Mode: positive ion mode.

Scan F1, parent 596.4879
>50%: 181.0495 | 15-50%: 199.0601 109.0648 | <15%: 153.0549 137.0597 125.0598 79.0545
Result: Small ions: 153.0549 C8H9O3+, 109.0648 C7H9O+. Eluted at 662 s.

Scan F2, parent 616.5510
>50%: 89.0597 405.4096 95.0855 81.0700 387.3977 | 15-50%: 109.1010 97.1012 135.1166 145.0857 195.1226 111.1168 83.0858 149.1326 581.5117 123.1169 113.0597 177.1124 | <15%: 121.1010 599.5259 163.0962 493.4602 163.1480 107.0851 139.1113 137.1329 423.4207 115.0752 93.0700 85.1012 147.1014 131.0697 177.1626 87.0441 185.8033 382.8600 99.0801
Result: Neutral losses: NH3 to 599.5259, H2O + NH3 to 581.5117. Tentative formulas, best first: C36H74NO6+ (85% of fragment height). If right, neutral C36H70O6, [M+NH4]+. Under C36H74NO6+: assigned ions: 599.5259 C36H71O6+, 581.5117 C36H69O5+, 423.4207 C28H55O2+, 195.1226 C8H19O5+, 163.1480 C12H19+, 163.0962 C7H15O4+, 149.1326 C11H17+, 147.1014 C7H15O3+, 145.0857 C7H13O3+, 139.1113 C9H15O+, 137.1329 C10H17+, 135.1166 C10H15+, 131.0697 C6H11O3+, 123.1169 C9H15+, 121.1010 C9H13+, 115.0752 C6H11O2+, 113.0597 C6H9O2+, 111.1168 C8H15+, 109.1010 C8H13+, 107.0851 C8H11+, 99.0801 C6H11O+, 97.1012 C7H13+, 95.0855 C7H11+, 93.0700 C7H9+, 87.0441 C4H7O2+, 85.1012 C6H13+, 83.0858 C6H11+, 81.0700 C6H9+. Eluted at 653 s.

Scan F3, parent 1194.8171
>50%: 219.1743 [C15H23O+ (piece *Cc1cc(C(C)(C)C)c(O)c(C(C)(C)C)c1)] 563.2263 | 15-50%: 163.1116 [C11H15O+] 619.2884 731.4144 [C44H59O9+] 675.3528 [C40H51O9+] 729.2892 [C41H45O12+] 107.0490 [C7H7O+ hydroxybenzyl] | <15%: 415.1745 [C23H27O7+] 205.1230 [C13H17O2+] 149.0596 [C9H9O2+] 83.0494 [C5H7O+] 785.3487 787.4754 [C48H67O9+] 843.5322 203.1436 [C14H19O+] 711.2748 471.2362 527.3007 841.4098 899.6025 675.2448 767.3365 823.4030 261.1839
Result: [M+NH4]+ of C73H108O12, probably Antioxidant 1010, CC(C)(C)c1cc(CCC(=O)OCC(COC(=O)CCc2cc(C(C)(C)C)c(O)c(C(C)(C)C)c2)(COC(=O)CCc2cc(C(C)(C)C)c(O)c(C(C)(C)C)c2)COC(=O)CCc2cc(C(C)(C)C)c(O)c(C(C)(C)C)c2)cc(C(C)(C)C)c1O. Eluted at 661 s.
Chance of each structure for C73H108O12 [M+NH4]+: 85% Antioxidant 1010, CC(C)(C)c1cc(CCC(=O)OCC(COC(=O)CCc2cc(C(C)(C)C)c(O)c(C(C)(C)C)c2)(COC(=O)CCc2cc(C(C)(C)C)c(O)c(C(C)(C)C)c2)COC(=O)CCc2cc(C(C)(C)C)c(O)c(C(C)(C)C)c2)cc(C(C)(C)C)c1O | 15% none of these

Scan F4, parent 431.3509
>50%: 167.0702 [C9H11O3+] | 15-50%: 431.3504 [C28H47O3+ precursor] 151.0754 [C9H11O2+] | <15%: 207.1019 [C12H15O3+] 165.0909 [C10H13O2+] 193.0863 [C11H13O3+] 85.1012 [C6H13+] 189.0911 [C12H13O2+] 221.1169 [C13H17O3+] 177.0906 [C11H13O2+] 165.0543 [C9H9O3+] 95.0855 [C7H11+] 203.1067 [C13H15O2+] 81.0699 [C6H9+] 83.0858 [C6H11+] 217.1228 [C14H17O2+] 179.0692 109.1010 [C8H13+] 137.0598 [C8H9O2+] 195.1007 235.1327 413.3466 181.0869 191.1060 184.9261 246.9398
Result: C28H47O3+; most likely C28H46O3 as [M+H]+. No structure assigned. Eluted at 630 s.
Chance of each structure for C28H46O3 [M+H]+: 25% CC(=CCC1=C(O)C(C)=C(C)C(=O)C1=O)CCCC(C)CCCC(C)CCCC(C)C | 19% CC1=C(C)C2=C(CCC(C)(CCCC(C)CCCC(C)CCCC(C)C)O2)C(=O)C1=O | 3% 2-hexadecyl-2,7,8-trimethyl-3,4-dihydrochromene-5,6-dione, CCCCCCCCCCCCCCCCC1(C)CCC2=C(O1)C(C)=C(C)C(=O)C2=O | 53% none of these

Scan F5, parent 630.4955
>50%: 241.0708 [C11H13O6+] | 15-50%: 195.0653 [C10H11O4+] 169.0493 [C8H9O4+] 151.0753 [C9H11O2+] 297.1335 [C15H21O6+] 197.0807 [C10H13O4+] 223.0601 [C11H11O5+] | <15%: 169.0861 [C9H13O3+] 167.0704 [C9H11O3+] 141.0546 [C7H9O3+] 179.0702 [C10H11O3+] 315.1439 [C15H23O7+] 155.0705 [C8H11O3+] 213.0755 [C10H13O5+] 123.0805 [C8H11O+] 149.0597 [C9H9O2+] 485.0506 511.3352 258.0500 257.8760 322.2825
Result: C35H68NO8+; most likely C35H64O8 as [M+NH4]+. No structure assigned. Eluted at 629 s.

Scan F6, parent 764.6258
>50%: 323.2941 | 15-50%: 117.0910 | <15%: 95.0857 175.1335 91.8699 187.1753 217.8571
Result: Small ions: 117.0910 C6H13O2+, 95.0857 C7H11+. Eluted at 643 s.

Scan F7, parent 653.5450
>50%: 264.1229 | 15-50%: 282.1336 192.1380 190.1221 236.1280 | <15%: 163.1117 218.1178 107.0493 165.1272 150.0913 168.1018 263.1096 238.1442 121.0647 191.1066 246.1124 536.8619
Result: Small ions: 165.1272 C11H17O+, 163.1117 C11H15O+, 150.0913 C9H12NO+, 107.0493 C7H7O+. Tentative formulas, best first: C38H73N2O6+ (88% of fragment height). Eluted at 649 s.

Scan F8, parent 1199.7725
>50%: 219.1743 [C15H23O+ (piece *Cc1cc(C(C)(C)C)c(O)c(C(C)(C)C)c1)] | 15-50%: 1199.7683 [C73H108NaO12+ precursor] | <15%: 203.1436 [C14H19O+] 225.7093 189.3789
Result: Best structure, with high confidence: Antioxidant 1010, CC(C)(C)c1cc(CCC(=O)OCC(COC(=O)CCc2cc(C(C)(C)C)c(O)c(C(C)(C)C)c2)(COC(=O)CCc2cc(C(C)(C)C)c(O)c(C(C)(C)C)c2)COC(=O)CCc2cc(C(C)(C)C)c(O)c(C(C)(C)C)c2)cc(C(C)(C)C)c1O (C73H108O12, [M+Na]+). Eluted at 661 s.
Chance of each structure for C73H108O12 [M+Na]+: 95% Antioxidant 1010, CC(C)(C)c1cc(CCC(=O)OCC(COC(=O)CCc2cc(C(C)(C)C)c(O)c(C(C)(C)C)c2)(COC(=O)CCc2cc(C(C)(C)C)c(O)c(C(C)(C)C)c2)COC(=O)CCc2cc(C(C)(C)C)c(O)c(C(C)(C)C)c2)cc(C(C)(C)C)c1O | 5% none of these

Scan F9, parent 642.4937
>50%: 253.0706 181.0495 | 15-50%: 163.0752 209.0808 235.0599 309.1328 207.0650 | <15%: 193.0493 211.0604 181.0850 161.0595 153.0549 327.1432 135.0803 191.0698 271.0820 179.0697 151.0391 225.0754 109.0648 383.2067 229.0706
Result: Small ions: 153.0549 C8H9O3+, 135.0803 C9H11O+. Eluted at 640 s.

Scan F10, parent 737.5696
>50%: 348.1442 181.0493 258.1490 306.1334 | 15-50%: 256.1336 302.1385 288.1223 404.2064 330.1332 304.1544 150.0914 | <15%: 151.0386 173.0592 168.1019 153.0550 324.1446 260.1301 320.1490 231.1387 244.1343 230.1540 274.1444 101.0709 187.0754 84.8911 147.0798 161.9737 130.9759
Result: Small ions: 153.0550 C8H9O3+, 150.0914 C9H12NO+, 101.0709 C4H9N2O+. Eluted at 641 s.

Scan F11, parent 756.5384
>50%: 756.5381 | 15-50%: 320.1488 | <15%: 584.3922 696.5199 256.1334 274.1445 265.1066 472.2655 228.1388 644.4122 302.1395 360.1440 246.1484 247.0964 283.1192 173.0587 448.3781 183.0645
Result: Tentative formulas, best first: C43H75NNaO8+ (96% of fragment height). Eluted at 652 s.

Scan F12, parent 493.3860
>50%: 493.3858 [C28H54NaO5+ precursor] | 15-50%: 381.2607 [C20H38NaO5+] | <15%: 269.1356 [C12H22NaO5+] 358.9156 157.9295 388.6890 91.0619
Result: Best ion formula, uncertain: C28H54NaO5+. Eluted at 648 s.

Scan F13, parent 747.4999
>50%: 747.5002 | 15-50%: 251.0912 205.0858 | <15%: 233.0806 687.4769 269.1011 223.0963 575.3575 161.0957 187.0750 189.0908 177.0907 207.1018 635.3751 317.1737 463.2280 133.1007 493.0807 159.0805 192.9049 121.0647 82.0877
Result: Neutral losses: C2H4O2 to 687.4769. Small ions: 133.1007 C10H13+. Tentative formulas, best first: C41H72NaO10+ (89% of fragment height). Eluted at 640 s.

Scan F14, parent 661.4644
>50%: 661.4647 [C37H66NaO8+ precursor] | 15-50%: 225.0756 [C11H13O5+] | <15%: 207.0650 [C11H11O4+] 601.4437 [C35H62NaO6+ (C2H4O2 lost)] 549.3384 [C29H50NaO8+] 489.3178 [C27H46NaO6+] 179.0702 [C10H11O3+] 161.0595 [C10H9O2+] 189.0545 [C11H9O3+] 377.1913 133.0650 [C9H9O+] 197.0810 [C10H13O4+] 151.0754 [C9H11O2+] 437.2153 [C21H34NaO8+] 243.0868 [C11H15O6+] 620.4205 355.2119 304.3684 651.2189 535.3630 415.3607 105.0696 95.0072 365.3307 107.0851 76.0465
Result: C37H66NaO8+; most likely C37H66O8 as [M+Na]+. No structure assigned. Likely class: Carboxylic acids and derivatives. Another ion of the same compound would help confirm this. Eluted at 652 s.

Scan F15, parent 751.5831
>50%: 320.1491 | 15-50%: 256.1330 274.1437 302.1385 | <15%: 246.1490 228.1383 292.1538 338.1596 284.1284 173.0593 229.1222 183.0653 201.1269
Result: Tentative formulas, best first: C43H79N2O8+ (100% of fragment height). Under C43H79N2O8+: peaks explained: 338.1596 C17H24NO6+, 320.1491 C17H22NO5+, 302.1385 C17H20NO4+, 292.1538 C16H22NO4+, 284.1284 C17H18NO3+, 274.1437 C16H20NO3+, 256.1330 C16H18NO2+, 246.1490 C15H20NO2+, 228.1383 C15H18NO+. Eluted at 652 s.

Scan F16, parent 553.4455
>50%: 181.0495 [C9H9O4+] 109.0648 [C7H9O+] | 15-50%: 199.0600 [C9H11O5+] | <15%: 153.0547 [C8H9O3+] 137.0598 [C8H9O2+] 79.0545 [C6H7+] 81.0701 [C6H9+] 155.0705 125.0597
Result: Best ion formula, uncertain: C33H61O6+. Eluted at 661 s.

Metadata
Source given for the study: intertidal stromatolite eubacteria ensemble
Mass spectrometer: Q Exactive
Preparation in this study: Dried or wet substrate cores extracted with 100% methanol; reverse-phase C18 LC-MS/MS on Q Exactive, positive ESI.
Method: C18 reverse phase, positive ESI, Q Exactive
Time: day 2
Setting: Lower of pool
Core depth: bottom
Extract: methanol (100%)
Material: stromatolite substrate core
Project: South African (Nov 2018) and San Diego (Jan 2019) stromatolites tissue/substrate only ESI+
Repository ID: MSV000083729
